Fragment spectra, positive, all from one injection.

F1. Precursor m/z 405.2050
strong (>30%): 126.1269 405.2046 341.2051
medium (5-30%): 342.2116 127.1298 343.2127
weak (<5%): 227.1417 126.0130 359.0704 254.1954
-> Ion C18H33N2O6S+, likely [M+H]+ of C18H32N2O6S; structure open. Observed at 142 s.
Peak formulas, by exact mass: 126.1269 = C8H16N+; 341.2051 = C17H29N2O5+ (CH4OS lost); 343.2127 = C18H31O6+ (H2N2S lost); 405.2046 = C18H33N2O6S+ precursor

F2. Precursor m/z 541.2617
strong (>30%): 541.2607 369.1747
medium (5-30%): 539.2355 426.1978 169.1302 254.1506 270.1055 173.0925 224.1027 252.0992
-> Ion C23H37N6O9+, likely [M+H]+ of C23H36N6O9; structure open. Class: Polypeptides. This scan alone may not settle the call. Observed at 141 s.
Peak formulas, by exact mass: 173.0925 = C7H13N2O3+; 224.1027 = C10H14N3O3+; 369.1747 = C16H25N4O6+; 426.1978 = C18H28N5O7+; 541.2607 = C23H37N6O9+ precursor

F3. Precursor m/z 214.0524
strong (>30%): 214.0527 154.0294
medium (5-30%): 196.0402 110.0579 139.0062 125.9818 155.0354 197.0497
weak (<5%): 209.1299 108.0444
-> Best ion formula, uncertain: C9H12NO3S+. The call may need more than this one scan. Observed at 129 s.

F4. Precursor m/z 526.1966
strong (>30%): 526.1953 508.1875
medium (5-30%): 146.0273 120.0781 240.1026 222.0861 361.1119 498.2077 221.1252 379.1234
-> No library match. No formula scored well. Precursor loses H2O to 508.1875. Observed at 147 s.

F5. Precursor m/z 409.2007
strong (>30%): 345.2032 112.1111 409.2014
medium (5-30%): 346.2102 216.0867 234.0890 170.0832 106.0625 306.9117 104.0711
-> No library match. No formula scored well. Small ions: 112.1111 C7H14N+, 104.0711 C4H10NO2+. Observed at 133 s.

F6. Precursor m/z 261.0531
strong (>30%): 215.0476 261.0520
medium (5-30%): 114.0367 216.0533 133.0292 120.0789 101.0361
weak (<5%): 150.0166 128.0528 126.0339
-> Best ion formula, uncertain: C9H13N2O5S+. Observed at 148 s.
Peak formulas, by exact mass: 114.0367 = C5H8NS+; 128.0528 = C6H10NS+; 215.0476 = C8H11N2O3S+ (CH2O2 lost); 261.0520 = C9H13N2O5S+ precursor

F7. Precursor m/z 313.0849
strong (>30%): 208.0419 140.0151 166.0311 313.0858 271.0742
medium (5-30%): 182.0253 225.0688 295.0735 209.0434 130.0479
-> Likely Acetaminophen mercapturate, CC(=O)Nc1ccc(O)c(SCC(NC(C)=O)C(=O)O)c1 (C13H16N2O5S, [M+H]+). Class: Carboxylic acids and derivatives. Observed at 142 s.
Peak formulas, by exact mass: 140.0151 = C6H6NOS+; 166.0311 = C8H8NOS+; 208.0419 = C10H10NO2S+; 225.0688 = C10H13N2O2S+ (C3H4O3 lost); 271.0742 = C11H15N2O4S+ (C2H2O lost); 295.0735 = C13H15N2O4S+ (H2O lost); 313.0858 = C13H17N2O5S+ precursor
Chance of each structure for C13H16N2O5S [M+H]+: Acetaminophen mercapturate, CC(=O)Nc1ccc(O)c(SCC(NC(C)=O)C(=O)O)c1, p=0.74; not listed, p=0.26

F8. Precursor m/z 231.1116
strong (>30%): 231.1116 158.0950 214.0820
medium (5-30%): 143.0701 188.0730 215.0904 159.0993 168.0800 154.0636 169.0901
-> Ion formula C13H15N2O2+; adduct and structure open. This scan alone may not settle the call. Observed at 149 s.

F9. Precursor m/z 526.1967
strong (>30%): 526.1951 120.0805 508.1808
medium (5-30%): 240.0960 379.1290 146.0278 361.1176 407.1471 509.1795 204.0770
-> Best ion formula, uncertain: C30H28N3O6+. Observed at 147 s.
Peak formulas, by exact mass: 120.0805 = C8H10N+; 204.0770 = C10H10N3O2+; 240.0960 = C10H14N3O4+; 361.1176 = C21H17N2O4+; 379.1290 = C21H19N2O5+; 407.1471 = C24H23O6+; 526.1951 = C30H28N3O6+ precursor
Chance of each structure for C30H27N3O6 [M+H]+: CC(=O)Nc1ccc(CCOc2ccc(Oc3ccc(CC(=O)Nc4ccccc4C(=O)O)cn3)cc2)cc1, p=0.10; Cc1c2c(nc3ccc(OC(=O)C(N)Cc4ccccc4)cc13)-c1cc3c(c(=O)n1C2)COC(=O)CC3(C)O, p=0.04; not listed, p=0.86

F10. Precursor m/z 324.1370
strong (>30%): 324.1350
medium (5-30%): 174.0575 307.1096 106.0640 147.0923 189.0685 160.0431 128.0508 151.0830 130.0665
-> Tentatively CC1(C)SC(CNC(=O)C(N)c2ccccc2)NC1C(=O)O (C15H21N3O3S, [M+H]+). Class: Carboxylic acids and derivatives. Observed at 148 s.
Peak formulas, by exact mass: 106.0640 = C7H8N+; 147.0923 = C9H11N2+; 160.0431 = C6H10NO2S+; 174.0575 = C7H12NO2S+; 189.0685 = C7H13N2O2S+; 307.1096 = C15H19N2O3S+ (NH3 lost); 324.1350 = C15H22N3O3S+ precursor
Chance of each structure for C15H21N3O3S [M+H]+: CC1(C)SC(CNC(=O)C(N)c2ccccc2)NC1C(=O)O, p=0.66; not listed, p=0.34

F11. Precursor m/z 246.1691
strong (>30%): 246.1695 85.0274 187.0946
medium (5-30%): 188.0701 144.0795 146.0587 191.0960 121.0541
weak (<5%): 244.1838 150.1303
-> Ion formula C12H24NO4+; adduct and structure open. Observed at 140 s.

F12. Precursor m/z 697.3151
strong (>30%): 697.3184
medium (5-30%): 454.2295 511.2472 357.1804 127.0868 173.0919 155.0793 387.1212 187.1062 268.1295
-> Ion C29H45N8O12+, likely [M+H]+ of C29H44N8O12; structure open. This scan alone may not settle the call. Observed at 131 s.
Peak formulas, by exact mass: 127.0868 = C6H11N2O+; 173.0919 = C7H13N2O3+; 697.3184 = C29H45N8O12+ precursor

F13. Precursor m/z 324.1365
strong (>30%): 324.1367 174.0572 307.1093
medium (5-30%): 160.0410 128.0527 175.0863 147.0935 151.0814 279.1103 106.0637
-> Ion formula C15H22N3O3S+; adduct and structure open. This scan alone may not settle the call. Observed at 149 s.

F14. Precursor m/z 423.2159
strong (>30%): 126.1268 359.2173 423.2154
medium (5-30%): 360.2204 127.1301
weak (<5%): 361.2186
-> Tentatively Lincomycin sulfoxide, CCCC1CC(C(=O)NC(C(C)O)C2OC([S+](C)[O-])C(O)C(O)C2O)N(C)C1 (C18H34N2O7S, [M+H]+). Class: Carboxylic acids and derivatives. Observed at 130 s.
Peak formulas, by exact mass: 126.1268 = C8H16N+; 359.2173 = C17H31N2O6+ (CH4OS lost); 423.2154 = C18H35N2O7S+ precursor
Chance of each structure for C18H34N2O7S [M+H]+: Lincomycin sulfoxide, CCCC1CC(C(=O)NC(C(C)O)C2OC([S+](C)[O-])C(O)C(O)C2O)N(C)C1, p=0.51; CCCC1CC(NC(=O)C(C(C)O)C2OC([S+](C)[O-])C(O)C(O)C2O)N(C)C1, p=0.04; not listed, p=0.45

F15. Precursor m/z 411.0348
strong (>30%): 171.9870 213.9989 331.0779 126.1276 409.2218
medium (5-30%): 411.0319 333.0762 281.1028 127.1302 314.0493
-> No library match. No formula scored well. Precursor loses SO3 to 331.0779. Small ions: 126.1276 C8H16N+. Observed at 147 s.

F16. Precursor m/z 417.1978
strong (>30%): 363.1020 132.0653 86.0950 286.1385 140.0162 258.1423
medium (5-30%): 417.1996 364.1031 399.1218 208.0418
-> Ion formula C17H29N4O8+; adduct and structure open. This scan alone may not settle the call. Observed at 131 s.

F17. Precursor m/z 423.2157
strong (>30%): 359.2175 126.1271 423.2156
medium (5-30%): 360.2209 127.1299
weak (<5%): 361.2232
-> Tentatively Lincomycin sulfoxide, CCCC1CC(C(=O)NC(C(C)O)C2OC([S+](C)[O-])C(O)C(O)C2O)N(C)C1 (C18H34N2O7S, [M+H]+). Class: Carboxylic acids and derivatives. Observed at 129 s.
Peak formulas, by exact mass: 126.1271 = C8H16N+; 359.2175 = C17H31N2O6+ (CH4OS lost); 423.2156 = C18H35N2O7S+ precursor
Chance of each structure for C18H34N2O7S [M+H]+: Lincomycin sulfoxide, CCCC1CC(C(=O)NC(C(C)O)C2OC([S+](C)[O-])C(O)C(O)C2O)N(C)C1, p=0.51; CCCC1CC(NC(=O)C(C(C)O)C2OC([S+](C)[O-])C(O)C(O)C2O)N(C)C1, p=0.04; not listed, p=0.45

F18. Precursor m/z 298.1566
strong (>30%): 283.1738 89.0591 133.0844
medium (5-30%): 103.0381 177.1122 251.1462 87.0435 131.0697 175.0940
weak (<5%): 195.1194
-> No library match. No formula scored well. Small ions: 89.0591 C4H9O2+, 87.0435 C4H7O2+. Observed at 144 s.

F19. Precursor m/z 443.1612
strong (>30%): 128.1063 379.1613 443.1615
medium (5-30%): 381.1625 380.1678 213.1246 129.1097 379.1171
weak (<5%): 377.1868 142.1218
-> Ion C18H32KN2O6S+, likely [M+K]+ of C18H32N2O6S; structure open. Another ion of the same compound would help confirm this. Observed at 139 s.
Peak formulas, by exact mass: 128.1063 = C7H14NO+; 142.1218 = C8H16NO+; 213.1246 = C10H22KO2+; 379.1613 = C17H28KN2O5+ (CH4OS lost); 380.1678 = C17H29KN2O5+•; 381.1625 = C17H30KN2O3S+ (CH2O3 lost); 443.1615 = C18H32KN2O6S+ precursor

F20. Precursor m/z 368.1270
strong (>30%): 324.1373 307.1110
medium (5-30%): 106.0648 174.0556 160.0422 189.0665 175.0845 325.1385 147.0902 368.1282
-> Tentatively CC1(C)SC(C(NC(=O)C(N)c2ccccc2)C(=O)O)NC1C(=O)O or a related isomer (C16H21N3O5S, [M+H]+). Observed at 137 s.
Peak formulas, by exact mass: 106.0648 = C7H8N+; 160.0422 = C6H10NO2S+; 174.0556 = C10H8NO2+; 189.0665 = C10H9N2O2+; 307.1110 = C15H19N2O3S+ (CH3NO2 lost); 324.1373 = C15H22N3O3S+ (CO2 lost); 368.1282 = C16H22N3O5S+ precursor
Chance of each structure for C16H21N3O5S [M+H]+: CC1(C)SC(C(NC(=O)C(N)c2ccccc2)C(=O)O)NC1C(=O)O, p=0.51; not listed, p=0.49

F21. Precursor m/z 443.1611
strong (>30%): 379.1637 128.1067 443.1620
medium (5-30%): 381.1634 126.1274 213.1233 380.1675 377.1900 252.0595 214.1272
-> Ion C18H32KN2O6S+, likely [M+K]+ of C18H32N2O6S; structure open. Another ion of the same compound would help confirm this. Observed at 139 s.
Peak formulas, by exact mass: 126.1274 = C8H16N+; 128.1067 = C7H14NO+; 443.1620 = C18H32KN2O6S+ precursor

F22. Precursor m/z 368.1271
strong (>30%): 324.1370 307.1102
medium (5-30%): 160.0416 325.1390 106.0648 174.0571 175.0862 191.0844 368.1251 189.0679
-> Tentatively CC1(C)SC(C(NC(=O)C(N)c2ccccc2)C(=O)O)NC1C(=O)O or a related isomer (C16H21N3O5S, [M+H]+). Class: Carboxylic acids and derivatives. Observed at 136 s.
Peak formulas, by exact mass: 106.0648 = C7H8N+; 160.0416 = C6H10NO2S+; 174.0571 = C7H12NO2S+; 175.0862 = C10H11N2O+; 189.0679 = C7H13N2O2S+; 307.1102 = C15H19N2O3S+ (CH3NO2 lost); 324.1370 = C15H22N3O3S+ (CO2 lost); 368.1251 = C16H22N3O5S+ precursor
Chance of each structure for C16H21N3O5S [M+H]+: CC1(C)SC(C(NC(=O)C(N)c2ccccc2)C(=O)O)NC1C(=O)O, p=0.51; not listed, p=0.49

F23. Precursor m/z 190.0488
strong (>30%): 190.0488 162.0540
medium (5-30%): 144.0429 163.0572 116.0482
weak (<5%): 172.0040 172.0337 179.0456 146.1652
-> Tentatively Kynurenic acid, O=C(O)c1cc(=O)c2ccccc2[nH]1 (C10H7NO3, [M+H]+). This scan alone may not settle the call. Observed at 138 s.
Peak formulas, by exact mass: 116.0482 = C8H6N+ (C2H2O3 lost); 162.0540 = C9H8NO2+ (CO lost); 190.0488 = C10H8NO3+ precursor
Chance of each structure for C10H7NO3 [M+H]+: Kynurenic acid, O=C(O)c1cc(=O)c2ccccc2[nH]1, p=0.51; 8-hydroxy-2-quinolinecarboxylic acid, O=C(O)c1ccc2cccc(O)c2n1, p=0.09; not listed, p=0.40

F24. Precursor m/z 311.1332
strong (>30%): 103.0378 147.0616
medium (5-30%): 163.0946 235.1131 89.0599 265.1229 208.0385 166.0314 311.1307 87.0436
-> Ion C12H23O9+, likely [M+H]+ of C12H22O9; structure open. Observed at 146 s.

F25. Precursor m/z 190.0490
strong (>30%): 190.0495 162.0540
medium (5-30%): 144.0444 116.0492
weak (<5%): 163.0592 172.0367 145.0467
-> Likely Kynurenic acid, O=C(O)c1cc(=O)c2ccccc2[nH]1 (C10H7NO3, [M+H]+). Class: Quinolines and derivatives. Observed at 135 s.
Peak formulas, by exact mass: 116.0492 = C8H6N+ (C2H2O3 lost); 144.0444 = C9H6NO+ (CH2O2 lost); 162.0540 = C9H8NO2+ (CO lost); 190.0495 = C10H8NO3+ precursor
Chance of each structure for C10H7NO3 [M+H]+: Kynurenic acid, O=C(O)c1cc(=O)c2ccccc2[nH]1, p=0.79; 8-hydroxy-2-quinolinecarboxylic acid, O=C(O)c1ccc2cccc(O)c2n1, p=0.05; not listed, p=0.16

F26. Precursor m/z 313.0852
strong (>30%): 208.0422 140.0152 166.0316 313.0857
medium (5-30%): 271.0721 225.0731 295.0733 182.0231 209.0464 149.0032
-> Likely Acetaminophen mercapturate, CC(=O)Nc1ccc(O)c(SCC(NC(C)=O)C(=O)O)c1 (C13H16N2O5S, [M+H]+). Observed at 142 s.
Peak formulas, by exact mass: 140.0152 = C6H6NOS+; 166.0316 = C8H8NOS+; 208.0422 = C10H10NO2S+; 295.0733 = C13H15N2O4S+ (H2O lost); 313.0857 = C13H17N2O5S+ precursor
Chance of each structure for C13H16N2O5S [M+H]+: Acetaminophen mercapturate, CC(=O)Nc1ccc(O)c(SCC(NC(C)=O)C(=O)O)c1, p=0.73; not listed, p=0.27

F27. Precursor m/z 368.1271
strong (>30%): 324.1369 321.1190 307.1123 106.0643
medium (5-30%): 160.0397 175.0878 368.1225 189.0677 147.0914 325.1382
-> Ion C16H22N3O5S+, likely [M+H]+ of C16H21N3O5S; structure open. This scan alone may not settle the call. Observed at 142 s.
Peak formulas, by exact mass: 106.0643 = C7H8N+; 147.0914 = C9H11N2+; 160.0397 = C9H6NO2+; 189.0677 = C7H13N2O2S+; 307.1123 = C15H19N2O3S+ (CH3NO2 lost); 324.1369 = C15H22N3O3S+ (CO2 lost); 368.1225 = C16H22N3O5S+ precursor
Chance of each structure for C16H21N3O5S [M+H]+: CC1(C)SC(C(NC(=O)C(N)c2ccccc2)C(=O)O)NC1C(=O)O, p=0.41; not listed, p=0.59

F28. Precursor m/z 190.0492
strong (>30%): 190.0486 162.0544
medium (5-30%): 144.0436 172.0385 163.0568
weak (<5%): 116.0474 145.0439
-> Likely Kynurenic acid, O=C(O)c1cc(=O)c2ccccc2[nH]1 (C10H7NO3, [M+H]+). Class: Quinolines and derivatives. Observed at 136 s.
Peak formulas, by exact mass: 144.0436 = C9H6NO+ (CH2O2 lost); 162.0544 = C9H8NO2+ (CO lost); 172.0385 = C10H6NO2+ (H2O lost); 190.0486 = C10H8NO3+ precursor
Chance of each structure for C10H7NO3 [M+H]+: Kynurenic acid, O=C(O)c1cc(=O)c2ccccc2[nH]1, p=0.79; 8-hydroxy-2-quinolinecarboxylic acid, O=C(O)c1ccc2cccc(O)c2n1, p=0.05; not listed, p=0.16

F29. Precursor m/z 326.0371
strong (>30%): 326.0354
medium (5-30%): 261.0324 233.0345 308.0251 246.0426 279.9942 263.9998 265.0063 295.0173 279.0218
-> Likely Urothion, CSc1c(C(O)CO)sc2nc3nc(N)[nH]c(=O)c3nc12 (C11H11N5O3S2, [M+H]+). Observed at 140 s.
Peak formulas, by exact mass: 246.0426 = C10H8N5OS+ (CH4O2S lost); 261.0324 = C10H7N5O2S+•; 263.9998 = C9H6N5OS2+ (*c1sc2nc3nc(N)[nH]c(=O)c3nc2c1SC); 279.9942 = C9H6N5O2S2+ (C2H6O lost); 295.0173 = C10H9N5O2S2+•; 308.0251 = C11H10N5O2S2+ (H2O lost); 326.0354 = C11H12N5O3S2+ precursor
Chance of each structure for C11H11N5O3S2 [M+H]+: Urothion, CSc1c(C(O)CO)sc2nc3nc(N)[nH]c(=O)c3nc12, p=0.76; not listed, p=0.24

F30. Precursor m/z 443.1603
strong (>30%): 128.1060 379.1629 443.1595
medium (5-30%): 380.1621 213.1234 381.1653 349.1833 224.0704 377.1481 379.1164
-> Ion C18H32KN2O6S+, likely [M+K]+ of C18H32N2O6S; structure open. Another ion of the same compound would help confirm this. Observed at 141 s.
Peak formulas, by exact mass: 128.1060 = C7H14NO+; 224.0704 = C14H10NO2+; 379.1629 = C17H28KN2O5+ (CH4OS lost); 443.1595 = C18H32KN2O6S+ precursor

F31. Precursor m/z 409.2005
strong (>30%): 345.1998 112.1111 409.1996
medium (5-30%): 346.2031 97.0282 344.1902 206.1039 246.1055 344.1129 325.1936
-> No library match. No formula scored well. Small ions: 112.1111 C7H14N+. Observed at 135 s.

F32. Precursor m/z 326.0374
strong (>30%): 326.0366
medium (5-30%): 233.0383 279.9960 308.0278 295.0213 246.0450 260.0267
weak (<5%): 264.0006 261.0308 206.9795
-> Likely Urothion, CSc1c(C(O)CO)sc2nc3nc(N)[nH]c(=O)c3nc12 (C11H11N5O3S2, [M+H]+). Observed at 139 s.
Peak formulas, by exact mass: 246.0450 = C10H8N5OS+ (CH4O2S lost); 260.0267 = C7H10N5O2S2+ (C4H2O lost); 261.0308 = C10H7N5O2S+•; 264.0006 = C9H6N5OS2+ (*c1sc2nc3nc(N)[nH]c(=O)c3nc2c1SC); 279.9960 = C9H6N5O2S2+ (C2H6O lost); 308.0278 = C11H10N5O2S2+ (H2O lost); 326.0366 = C11H12N5O3S2+ precursor
Chance of each structure for C11H11N5O3S2 [M+H]+: Urothion, CSc1c(C(O)CO)sc2nc3nc(N)[nH]c(=O)c3nc12, p=0.74; not listed, p=0.26

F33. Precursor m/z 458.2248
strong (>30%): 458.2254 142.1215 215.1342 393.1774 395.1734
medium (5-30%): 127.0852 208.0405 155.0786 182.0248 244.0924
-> Best ion formula, uncertain: C19H32N5O8+. This scan alone may not settle the call. Observed at 134 s.
Peak formulas, by exact mass: 142.1215 = C8H16NO+; 244.0924 = C9H14N3O5+; 393.1774 = C18H25N4O6+ (CH7NO2 lost); 458.2254 = C19H32N5O8+ precursor

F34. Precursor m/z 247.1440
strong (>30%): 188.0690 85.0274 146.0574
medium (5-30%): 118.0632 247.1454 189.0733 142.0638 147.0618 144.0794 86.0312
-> Ion formula C14H19N2O2+; adduct and structure open. This scan alone may not settle the call. Observed at 139 s.

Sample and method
Organism: Homo sapiens
MS platform: maXis
Study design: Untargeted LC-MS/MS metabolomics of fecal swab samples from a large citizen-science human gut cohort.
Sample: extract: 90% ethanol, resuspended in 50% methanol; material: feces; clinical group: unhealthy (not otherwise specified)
Dataset: AmericanGut3K dataset
